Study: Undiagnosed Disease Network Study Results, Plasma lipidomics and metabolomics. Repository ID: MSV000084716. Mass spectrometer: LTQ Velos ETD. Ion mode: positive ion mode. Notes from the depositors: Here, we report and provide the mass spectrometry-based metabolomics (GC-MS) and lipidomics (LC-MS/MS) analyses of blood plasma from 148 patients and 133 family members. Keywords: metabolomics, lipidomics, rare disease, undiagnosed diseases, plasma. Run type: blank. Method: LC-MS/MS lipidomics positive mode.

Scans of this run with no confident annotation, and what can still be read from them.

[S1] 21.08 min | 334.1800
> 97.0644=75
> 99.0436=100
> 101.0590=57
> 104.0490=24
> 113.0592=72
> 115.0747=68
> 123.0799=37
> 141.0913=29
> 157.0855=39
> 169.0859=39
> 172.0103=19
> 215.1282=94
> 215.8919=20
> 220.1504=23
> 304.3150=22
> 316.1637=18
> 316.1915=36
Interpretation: Fragments with one fitting formula: 104.0490 C7H6N+. Formula candidates: C14H28N3O4S+ (score 0.25, explains 78%).

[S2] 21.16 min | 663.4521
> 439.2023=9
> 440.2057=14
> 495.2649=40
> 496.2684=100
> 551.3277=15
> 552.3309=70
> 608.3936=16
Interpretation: Likely Tris(2,4-di-tert-butylphenyl)phosphate, CC(C)(C)c1ccc(OP(=O)(Oc2ccc(C(C)(C)C)cc2C(C)(C)C)Oc2ccc(C(C)(C)C)cc2C(C)(C)C)c(C(C)(C)C)c1 (C42H63O4P, [M+H]+).

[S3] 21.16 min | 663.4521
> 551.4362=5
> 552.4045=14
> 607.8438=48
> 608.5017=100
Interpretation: Ion formula C42H64O4P+; adduct and structure open. A better scan would help confirm this. Some main peaks are unassigned, so the spectrum may be mixed.

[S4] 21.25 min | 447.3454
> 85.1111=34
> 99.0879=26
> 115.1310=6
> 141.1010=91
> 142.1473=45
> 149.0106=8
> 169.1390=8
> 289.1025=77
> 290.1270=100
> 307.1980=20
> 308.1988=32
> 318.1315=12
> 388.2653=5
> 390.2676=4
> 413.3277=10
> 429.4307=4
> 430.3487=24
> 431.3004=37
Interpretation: Ion formula probably C28H47O4+. A better scan would help confirm this. Some main peaks are unassigned, so the spectrum may be mixed.

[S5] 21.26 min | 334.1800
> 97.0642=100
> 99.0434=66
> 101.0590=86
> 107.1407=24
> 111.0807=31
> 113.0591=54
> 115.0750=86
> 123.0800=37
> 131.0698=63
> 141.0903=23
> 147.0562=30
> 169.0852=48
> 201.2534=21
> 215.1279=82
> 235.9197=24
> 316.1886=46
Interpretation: Formula candidates: C14H28N3O4S+ (score 0.23, explains 81%).

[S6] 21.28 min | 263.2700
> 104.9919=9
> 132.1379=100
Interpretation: Ion formula probably C14H35N2O2+.
Annotated peaks: 132.1379 = C7H18NO+ loss of C7H17NO

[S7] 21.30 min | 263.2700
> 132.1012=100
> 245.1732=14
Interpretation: Ion formula probably C14H35N2O2+. A better scan would help confirm this.
Annotated peaks: 132.1012 = C6H14NO2+ loss of C8H21N

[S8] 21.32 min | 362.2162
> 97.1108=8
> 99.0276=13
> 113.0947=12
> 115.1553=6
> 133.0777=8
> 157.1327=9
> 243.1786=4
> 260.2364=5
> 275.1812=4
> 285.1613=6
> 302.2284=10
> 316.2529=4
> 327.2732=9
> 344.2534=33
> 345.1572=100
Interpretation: Ion formula probably C17H32NO7+. A better scan would help confirm this.

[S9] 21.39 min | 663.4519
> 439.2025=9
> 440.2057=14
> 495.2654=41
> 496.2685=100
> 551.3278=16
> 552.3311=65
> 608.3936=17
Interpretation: Likely Tris(2,4-di-tert-butylphenyl)phosphate, CC(C)(C)c1ccc(OP(=O)(Oc2ccc(C(C)(C)C)cc2C(C)(C)C)Oc2ccc(C(C)(C)C)cc2C(C)(C)C)c(C(C)(C)C)c1 (C42H63O4P, [M+H]+).

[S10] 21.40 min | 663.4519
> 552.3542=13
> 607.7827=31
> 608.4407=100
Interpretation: Ion formula C42H64O4P+; adduct and structure open. A better scan would help confirm this.

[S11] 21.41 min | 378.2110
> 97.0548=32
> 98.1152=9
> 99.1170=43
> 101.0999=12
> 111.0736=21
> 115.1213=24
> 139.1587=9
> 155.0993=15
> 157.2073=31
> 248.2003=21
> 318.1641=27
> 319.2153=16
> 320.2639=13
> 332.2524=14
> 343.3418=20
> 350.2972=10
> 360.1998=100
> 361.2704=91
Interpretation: Losses from the precursor: H2O to 360.1998. Fragments with one fitting formula: 99.1170 C7H15+.

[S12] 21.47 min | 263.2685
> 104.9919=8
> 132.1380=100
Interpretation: Ion formula probably C14H35N2O2+.
Annotated peaks: 132.1380 = C7H18NO+ loss of C7H17NO

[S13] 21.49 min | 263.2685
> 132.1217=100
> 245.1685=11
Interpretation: Ion formula probably C14H35N2O2+. A better scan would help confirm this. Some main peaks are unassigned, so the spectrum may be mixed.

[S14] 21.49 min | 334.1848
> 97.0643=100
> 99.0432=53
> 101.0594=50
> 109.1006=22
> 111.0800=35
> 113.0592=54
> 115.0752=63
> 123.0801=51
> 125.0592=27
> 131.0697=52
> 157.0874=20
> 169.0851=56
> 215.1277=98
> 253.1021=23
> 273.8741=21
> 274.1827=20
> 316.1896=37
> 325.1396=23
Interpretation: Ion formula probably C15H28NO7+. A better scan would help confirm this.
Annotated peaks: 97.0643 = C6H9O+ | 99.0432 = C5H7O2+ | 101.0594 = C5H9O2+ | 109.1006 = C8H13+ | 111.0800 = C7H11O+ | 113.0592 = C6H9O2+ | 115.0752 = C6H11O2+ | 123.0801 = C8H11O+ | 125.0592 = C7H9O2+ | 131.0697 = C6H11O3+ | 157.0874 = C11H11N+• | 169.0851 = C9H13O3+ loss of C6H15NO4 | 215.1277 = C11H19O4+ loss of C4H9NO3

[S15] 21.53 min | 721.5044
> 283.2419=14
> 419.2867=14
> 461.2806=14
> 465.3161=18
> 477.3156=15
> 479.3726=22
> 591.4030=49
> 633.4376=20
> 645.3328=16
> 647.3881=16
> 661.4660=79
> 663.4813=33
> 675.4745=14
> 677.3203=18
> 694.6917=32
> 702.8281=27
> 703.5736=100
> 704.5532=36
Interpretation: Ion formula probably C38H73O12+. A better scan would help confirm this.
